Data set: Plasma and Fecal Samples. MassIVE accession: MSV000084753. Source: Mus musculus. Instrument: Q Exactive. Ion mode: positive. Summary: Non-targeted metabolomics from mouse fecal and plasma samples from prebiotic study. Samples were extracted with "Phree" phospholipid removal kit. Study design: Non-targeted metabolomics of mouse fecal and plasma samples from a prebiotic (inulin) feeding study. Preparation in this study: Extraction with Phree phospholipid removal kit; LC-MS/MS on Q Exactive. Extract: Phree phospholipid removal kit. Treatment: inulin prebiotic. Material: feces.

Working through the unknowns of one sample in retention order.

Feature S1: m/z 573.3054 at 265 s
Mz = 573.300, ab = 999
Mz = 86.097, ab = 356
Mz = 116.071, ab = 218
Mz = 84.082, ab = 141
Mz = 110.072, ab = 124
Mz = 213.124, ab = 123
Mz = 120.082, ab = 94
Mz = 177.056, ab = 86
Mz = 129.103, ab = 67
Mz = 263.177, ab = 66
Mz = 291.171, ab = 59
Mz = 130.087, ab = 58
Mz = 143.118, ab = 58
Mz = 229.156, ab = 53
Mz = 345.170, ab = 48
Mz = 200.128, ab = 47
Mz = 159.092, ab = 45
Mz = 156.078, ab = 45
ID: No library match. Formula: undetermined. Low-mass fragments fit 159.092 C10H11N2+, 143.118 C7H15N2O+, 130.087 C6H12NO2+, 129.103 C6H13N2O+, 120.082 C8H10N+, 116.071 C5H10NO2+, 110.072 C5H8N3+, 86.097 C5H12N+, 84.082 C5H10N+. Commonly read as 120.082 (phenylalanine immonium), 110.072 (histidine immonium), 86.097 (leucine or isoleucine immonium), though other structures fit.

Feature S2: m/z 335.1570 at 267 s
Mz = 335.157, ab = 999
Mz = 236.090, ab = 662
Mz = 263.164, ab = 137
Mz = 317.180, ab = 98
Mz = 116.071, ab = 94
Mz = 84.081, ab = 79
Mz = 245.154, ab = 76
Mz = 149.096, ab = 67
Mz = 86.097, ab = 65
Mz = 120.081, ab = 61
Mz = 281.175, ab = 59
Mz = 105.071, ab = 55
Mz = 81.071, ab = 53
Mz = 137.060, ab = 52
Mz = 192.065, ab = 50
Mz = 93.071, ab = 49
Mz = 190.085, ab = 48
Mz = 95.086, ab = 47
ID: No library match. Formula: undetermined. Low-mass fragments fit 149.096 C10H13O+, 120.081 C8H10N+, 116.071 C5H10NO2+, 105.071 C8H9+, 95.086 C7H11+, 93.071 C7H9+, 86.097 C5H12N+, 84.081 C5H10N+, 81.071 C6H9+.

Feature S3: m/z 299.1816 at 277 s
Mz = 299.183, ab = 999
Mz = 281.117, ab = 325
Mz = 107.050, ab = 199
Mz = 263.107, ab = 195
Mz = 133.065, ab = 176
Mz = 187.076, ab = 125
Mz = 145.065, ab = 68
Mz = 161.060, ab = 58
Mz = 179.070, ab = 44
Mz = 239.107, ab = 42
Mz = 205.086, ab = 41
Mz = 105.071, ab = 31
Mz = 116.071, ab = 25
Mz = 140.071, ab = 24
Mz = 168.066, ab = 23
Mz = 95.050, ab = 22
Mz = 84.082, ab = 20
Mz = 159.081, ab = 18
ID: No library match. Formula: undetermined. Low-mass fragments fit 105.071 C8H9+, 95.050 C6H7O+, 84.082 C5H10N+.
